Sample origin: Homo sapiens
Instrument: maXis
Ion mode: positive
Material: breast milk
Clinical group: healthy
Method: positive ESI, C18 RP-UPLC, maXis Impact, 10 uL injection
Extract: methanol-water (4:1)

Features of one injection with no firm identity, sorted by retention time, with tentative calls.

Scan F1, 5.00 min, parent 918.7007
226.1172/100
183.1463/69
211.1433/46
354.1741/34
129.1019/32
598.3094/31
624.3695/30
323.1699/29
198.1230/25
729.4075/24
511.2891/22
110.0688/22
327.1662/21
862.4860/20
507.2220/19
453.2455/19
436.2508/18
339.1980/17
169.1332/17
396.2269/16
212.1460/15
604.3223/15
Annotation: Fragments with one fitting formula: 169.1332 C9H17N2O+, 129.1019 C6H13N2O+.

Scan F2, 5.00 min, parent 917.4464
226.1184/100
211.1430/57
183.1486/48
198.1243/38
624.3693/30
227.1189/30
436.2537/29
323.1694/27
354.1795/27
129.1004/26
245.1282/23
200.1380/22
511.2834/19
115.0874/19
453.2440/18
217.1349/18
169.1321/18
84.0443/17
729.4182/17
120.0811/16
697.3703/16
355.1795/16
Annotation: Fragments with one fitting formula: 120.0811 C8H10N+, 84.0443 C4H6NO+.

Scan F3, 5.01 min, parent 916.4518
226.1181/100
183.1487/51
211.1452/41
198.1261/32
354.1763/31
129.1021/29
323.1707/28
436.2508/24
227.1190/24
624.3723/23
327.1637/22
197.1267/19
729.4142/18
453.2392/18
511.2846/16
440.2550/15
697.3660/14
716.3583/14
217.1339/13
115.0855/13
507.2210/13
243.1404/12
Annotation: Fragments with one fitting formula: 129.1021 C6H13N2O+.

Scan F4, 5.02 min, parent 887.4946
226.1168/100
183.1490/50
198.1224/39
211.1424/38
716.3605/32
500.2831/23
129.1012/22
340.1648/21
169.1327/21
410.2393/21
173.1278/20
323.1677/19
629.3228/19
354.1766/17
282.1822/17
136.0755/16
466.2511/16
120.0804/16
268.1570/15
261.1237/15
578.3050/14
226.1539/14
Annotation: Fragments with one fitting formula: 136.0755 C8H10NO+, 120.0804 C8H10N+.

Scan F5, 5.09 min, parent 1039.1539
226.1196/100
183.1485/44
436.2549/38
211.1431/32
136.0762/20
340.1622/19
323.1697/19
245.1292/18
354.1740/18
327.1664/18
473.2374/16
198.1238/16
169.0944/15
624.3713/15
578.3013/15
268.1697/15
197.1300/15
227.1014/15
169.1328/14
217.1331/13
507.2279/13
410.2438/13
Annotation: Fragments with one fitting formula: 136.0762 C8H10NO+.

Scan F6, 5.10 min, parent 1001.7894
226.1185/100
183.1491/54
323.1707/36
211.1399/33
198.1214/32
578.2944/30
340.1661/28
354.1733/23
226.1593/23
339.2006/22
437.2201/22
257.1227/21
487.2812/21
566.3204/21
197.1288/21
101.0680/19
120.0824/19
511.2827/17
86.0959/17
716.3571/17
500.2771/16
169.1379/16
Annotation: Fragments with one fitting formula: 86.0959 C5H12N+.

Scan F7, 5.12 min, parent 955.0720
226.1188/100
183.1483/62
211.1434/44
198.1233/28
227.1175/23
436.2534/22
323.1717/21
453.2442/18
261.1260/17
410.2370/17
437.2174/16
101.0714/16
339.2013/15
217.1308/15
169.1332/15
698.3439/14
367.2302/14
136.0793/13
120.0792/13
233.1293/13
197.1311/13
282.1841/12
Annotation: Fragments with one fitting formula: 169.1332 C9H17N2O+, 101.0714 C4H9N2O+.

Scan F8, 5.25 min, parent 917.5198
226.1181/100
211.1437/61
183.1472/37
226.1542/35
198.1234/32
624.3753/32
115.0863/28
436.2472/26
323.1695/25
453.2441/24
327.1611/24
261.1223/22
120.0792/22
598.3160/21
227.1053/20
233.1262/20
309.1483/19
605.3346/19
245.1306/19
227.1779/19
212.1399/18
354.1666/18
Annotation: Fragments with one fitting formula: 115.0863 C5H11N2O+.
